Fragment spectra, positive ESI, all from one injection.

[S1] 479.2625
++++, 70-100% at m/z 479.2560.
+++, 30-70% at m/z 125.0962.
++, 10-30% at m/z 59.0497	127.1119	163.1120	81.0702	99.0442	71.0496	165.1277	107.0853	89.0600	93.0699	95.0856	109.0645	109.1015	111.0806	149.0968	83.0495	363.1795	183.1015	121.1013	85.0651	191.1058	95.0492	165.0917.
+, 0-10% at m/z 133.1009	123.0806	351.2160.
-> Fragments with one fitting formula: 165.1277 C11H17O+, 165.0917 C10H13O2+, 163.1120 C11H15O+, 149.0968 C10H13O+, 133.1009 C10H13+, 127.1119 C8H15O+, 125.0962 C8H13O+, 123.0806 C8H11O+, 121.1013 C9H13+, 111.0806 C7H11O+, 109.1015 C8H13+, 109.0645 C7H9O+, 107.0853 C8H11+, 99.0442 C5H7O2+, 95.0856 C7H11+, 95.0492 C6H7O+, 93.0699 C7H9+, 89.0600 C4H9O2+, 85.0651 C5H9O+, 83.0495 C5H7O+, 81.0702 C6H9+, 71.0496 C4H7O+, 59.0497 C3H7O+. Formula candidates: C24H40NaO8+ 0.12. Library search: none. Elutes at 3.9 min.

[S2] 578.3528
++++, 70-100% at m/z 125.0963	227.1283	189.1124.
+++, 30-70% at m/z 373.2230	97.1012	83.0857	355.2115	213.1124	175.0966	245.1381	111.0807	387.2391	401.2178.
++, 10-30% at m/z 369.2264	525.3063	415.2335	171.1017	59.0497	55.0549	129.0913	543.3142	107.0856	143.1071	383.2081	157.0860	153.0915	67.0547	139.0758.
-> Tentative composition C28H52NO11+. Elutes at 4.5 min.
Peak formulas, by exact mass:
  55.0549 C4H7+
  59.0497 C3H7O+
  67.0547 C5H7+
  83.0857 C6H11+
  97.1012 C7H13+
  107.0856 C8H11+
  111.0807 C7H11O+
  125.0963 C8H13O+
  129.0913 C7H13O2+
  139.0758 C8H11O2+
  143.1071 C8H15O2+
  153.0915 C9H13O2+
  157.0860 C8H13O3+
  171.1017 C9H15O3+
  175.0966 C8H15O4+
  189.1124 C9H17O4+
  213.1124 C11H17O4+
  227.1283 C12H19O4+
  245.1381 C12H21O5+
  355.2115 C19H31O6+
  369.2264 C20H33O6+
  373.2230 C19H33O7+
  387.2391 C20H35O7+
  401.2178 C20H33O8+
  415.2335 C21H35O8+
  525.3063 C28H45O9+ (2 H2O + NH3 lost)

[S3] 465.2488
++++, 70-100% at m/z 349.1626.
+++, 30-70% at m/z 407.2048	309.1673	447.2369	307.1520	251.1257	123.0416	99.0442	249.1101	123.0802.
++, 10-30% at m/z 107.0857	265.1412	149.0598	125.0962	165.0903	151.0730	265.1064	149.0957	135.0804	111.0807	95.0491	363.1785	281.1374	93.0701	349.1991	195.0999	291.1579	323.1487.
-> Fragments with one fitting formula: 135.0804 C9H11O+, 125.0962 C8H13O+, 123.0802 C8H11O+, 111.0807 C7H11O+, 107.0857 C8H11+, 99.0442 C5H7O2+, 95.0491 C6H7O+, 93.0701 C7H9+. Formula: undetermined. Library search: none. Elutes at 3.5 min.

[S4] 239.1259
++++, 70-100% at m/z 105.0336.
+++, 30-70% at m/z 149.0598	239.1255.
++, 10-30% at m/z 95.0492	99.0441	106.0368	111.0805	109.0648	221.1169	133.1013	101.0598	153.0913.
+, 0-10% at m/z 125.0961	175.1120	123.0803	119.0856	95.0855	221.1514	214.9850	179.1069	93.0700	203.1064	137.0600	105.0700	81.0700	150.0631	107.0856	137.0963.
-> Tentative composition C11H20NaO4+. The call may need more than this one scan. Elutes at 3.0 min.
Peak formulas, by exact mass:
  81.0700 C6H9+
  93.0700 C7H9+
  95.0492 C6H7O+
  95.0855 C7H11+
  99.0441 C5H7O2+
  101.0598 C5H9O2+
  105.0336 C7H5O+
  105.0700 C8H9+
  107.0856 C8H11+
  109.0648 C7H9O+
  111.0805 C7H11O+
  119.0856 C9H11+
  123.0803 C8H11O+
  125.0961 C8H13O+
  133.1013 C10H13+
  137.0600 C8H9O2+
  137.0963 C9H13O+
  153.0913 C9H13O2+ (C2H7NaO2 lost)
  179.1069 C11H15O2+ (H5NaO2 lost)
  239.1255 precursor

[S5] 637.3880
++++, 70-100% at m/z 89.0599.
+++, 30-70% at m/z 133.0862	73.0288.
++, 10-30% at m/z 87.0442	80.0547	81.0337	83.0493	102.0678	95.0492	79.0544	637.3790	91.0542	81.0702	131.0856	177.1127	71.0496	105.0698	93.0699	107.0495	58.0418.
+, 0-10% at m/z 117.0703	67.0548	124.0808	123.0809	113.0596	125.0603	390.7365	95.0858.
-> Fragments with one fitting formula: 133.0862 C6H13O3+, 131.0856 C10H11+, 125.0603 C7H9O2+, 123.0809 C8H11O+, 117.0703 C9H9+, 113.0596 C6H9O2+, 107.0495 C7H7O+, 105.0698 C8H9+, 95.0858 C7H11+, 95.0492 C6H7O+, 93.0699 C7H9+, 91.0542 C7H7+, 89.0599 C4H9O2+, 87.0442 C4H7O2+, 83.0493 C5H7O+, 81.0702 C6H9+, 81.0337 C5H5O+, 79.0544 C6H7+, 73.0288 C3H5O2+, 71.0496 C4H7O+, 67.0548 C5H7+. Formula candidates: C35H58O8P+ 0.16. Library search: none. Elutes at 3.8 min.

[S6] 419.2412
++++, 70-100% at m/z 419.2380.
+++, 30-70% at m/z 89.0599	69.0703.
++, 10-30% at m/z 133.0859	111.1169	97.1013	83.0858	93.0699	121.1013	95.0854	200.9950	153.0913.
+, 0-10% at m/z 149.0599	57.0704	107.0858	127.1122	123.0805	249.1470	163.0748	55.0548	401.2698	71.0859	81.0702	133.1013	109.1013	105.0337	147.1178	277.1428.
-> Fragments with one fitting formula: 153.0913 C9H13O2+, 133.1013 C10H13+, 133.0859 C6H13O3+, 127.1122 C8H15O+, 123.0805 C8H11O+, 121.1013 C9H13+, 111.1169 C8H15+, 109.1013 C8H13+, 107.0858 C8H11+, 97.1013 C7H13+, 95.0854 C7H11+, 93.0699 C7H9+, 89.0599 C4H9O2+, 83.0858 C6H11+, 81.0702 C6H9+, 71.0859 C5H11+, 69.0703 C5H9+, 57.0704 C4H9+, 55.0548 C4H7+. Formula: undetermined. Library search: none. Elutes at 4.5 min.

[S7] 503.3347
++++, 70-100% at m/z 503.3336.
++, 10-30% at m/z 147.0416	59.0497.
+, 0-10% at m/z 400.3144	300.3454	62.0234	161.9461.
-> Ion C28H48NaO6+, likely [M+Na]+ of C28H48O6; structure open. Elutes at 7.0 min.
Peak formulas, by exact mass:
  59.0497 C3H7O+
  147.0416 C7H8NaO2+
  503.3336 precursor

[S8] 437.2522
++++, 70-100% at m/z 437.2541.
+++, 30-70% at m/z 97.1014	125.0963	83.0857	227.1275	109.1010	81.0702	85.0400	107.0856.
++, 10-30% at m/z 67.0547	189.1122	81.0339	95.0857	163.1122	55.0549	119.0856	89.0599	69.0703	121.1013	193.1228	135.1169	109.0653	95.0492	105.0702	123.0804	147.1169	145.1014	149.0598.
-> Fragments with one fitting formula: 163.1122 C11H15O+, 147.1169 C11H15+, 145.1014 C11H13+, 135.1169 C10H15+, 125.0963 C8H13O+, 123.0804 C8H11O+, 121.1013 C9H13+, 119.0856 C9H11+, 109.1010 C8H13+, 109.0653 C7H9O+, 107.0856 C8H11+, 105.0702 C8H9+, 97.1014 C7H13+, 95.0857 C7H11+, 95.0492 C6H7O+, 89.0599 C4H9O2+, 85.0400 C3H5N2O+, 83.0857 C6H11+, 81.0702 C6H9+, 81.0339 C5H5O+, 69.0703 C5H9+, 67.0547 C5H7+. Formula candidates: C24H37O7+ 0.15. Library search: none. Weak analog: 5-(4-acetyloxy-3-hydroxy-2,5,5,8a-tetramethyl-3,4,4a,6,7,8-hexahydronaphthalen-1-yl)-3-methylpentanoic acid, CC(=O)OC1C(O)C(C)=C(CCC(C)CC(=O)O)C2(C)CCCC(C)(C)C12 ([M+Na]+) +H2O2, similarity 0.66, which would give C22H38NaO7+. Elutes at 4.7 min.

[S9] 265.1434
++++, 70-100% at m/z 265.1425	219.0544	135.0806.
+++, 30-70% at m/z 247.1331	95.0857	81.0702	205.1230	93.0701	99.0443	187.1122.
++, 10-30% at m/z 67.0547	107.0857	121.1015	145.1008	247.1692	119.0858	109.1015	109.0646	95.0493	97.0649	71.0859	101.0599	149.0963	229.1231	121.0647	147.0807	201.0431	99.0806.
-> Ion formula C15H21O4+; adduct and structure open. Elutes at 4.4 min.
Peak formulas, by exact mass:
  67.0547 C5H7+
  71.0859 C5H11+
  81.0702 C6H9+
  93.0701 C7H9+
  95.0493 C6H7O+
  95.0857 C7H11+
  97.0649 C6H9O+
  99.0443 C5H7O2+
  99.0806 C6H11O+
  101.0599 C5H9O2+
  107.0857 C8H11+
  109.0646 C7H9O+
  109.1015 C8H13+
  119.0858 C9H11+
  121.0647 C8H9O+
  121.1015 C9H13+
  135.0806 C9H11O+
  145.1008 C11H13+
  147.0807 C10H11O+
  149.0963 C10H13O+
  187.1122 C13H15O+ (C2H6O3 lost)
  205.1230 C13H17O2+ (C2H4O2 lost)
  229.1231 C15H17O2+ (2 H2O lost)
  247.1331 C15H19O3+ (H2O lost)
  265.1425 precursor

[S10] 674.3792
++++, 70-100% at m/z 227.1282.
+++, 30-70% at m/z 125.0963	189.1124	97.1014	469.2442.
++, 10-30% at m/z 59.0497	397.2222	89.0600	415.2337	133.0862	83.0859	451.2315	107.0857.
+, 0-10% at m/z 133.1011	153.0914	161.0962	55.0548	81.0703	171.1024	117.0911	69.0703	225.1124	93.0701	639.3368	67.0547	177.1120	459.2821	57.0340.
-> Fragments with one fitting formula: 171.1024 C9H15O3+, 153.0914 C9H13O2+, 133.1011 C10H13+, 133.0862 C6H13O3+, 125.0963 C8H13O+, 117.0911 C6H13O2+, 107.0857 C8H11+, 97.1014 C7H13+, 93.0701 C7H9+, 89.0600 C4H9O2+, 83.0859 C6H11+, 81.0703 C6H9+, 69.0703 C5H9+, 67.0547 C5H7+, 59.0497 C3H7O+, 55.0548 C4H7+. Formula: undetermined. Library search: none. Elutes at 4.8 min.

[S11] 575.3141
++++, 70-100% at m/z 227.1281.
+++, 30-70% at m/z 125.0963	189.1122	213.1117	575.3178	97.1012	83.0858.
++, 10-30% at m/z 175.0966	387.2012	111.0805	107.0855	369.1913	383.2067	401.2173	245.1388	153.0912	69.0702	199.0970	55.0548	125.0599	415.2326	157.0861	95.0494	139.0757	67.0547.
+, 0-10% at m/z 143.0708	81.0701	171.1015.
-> Fragments with one fitting formula: 171.1015 C9H15O3+, 157.0861 C8H13O3+, 153.0912 C9H13O2+, 143.0708 C7H11O3+, 139.0757 C8H11O2+, 125.0963 C8H13O+, 125.0599 C7H9O2+, 111.0805 C7H11O+, 107.0855 C8H11+, 97.1012 C7H13+, 95.0494 C6H7O+, 83.0858 C6H11+, 81.0701 C6H9+, 69.0702 C5H9+, 67.0547 C5H7+, 55.0548 C4H7+. Formula: undetermined. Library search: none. Elutes at 4.4 min.

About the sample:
Source: Homo sapiens
Instrument: Q Exactive
Study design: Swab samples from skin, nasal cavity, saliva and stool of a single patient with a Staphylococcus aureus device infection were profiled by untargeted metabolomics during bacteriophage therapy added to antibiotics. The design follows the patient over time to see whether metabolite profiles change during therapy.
Clinical group: Staphylococcus aureus device infection
Time: day 22
Method: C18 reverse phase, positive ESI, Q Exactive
Material: saliva swab
Treatment: bacteriophage therapy with antibiotics
Extract: methanol-water (4:1)
Data set: Bacteriophage
Accession: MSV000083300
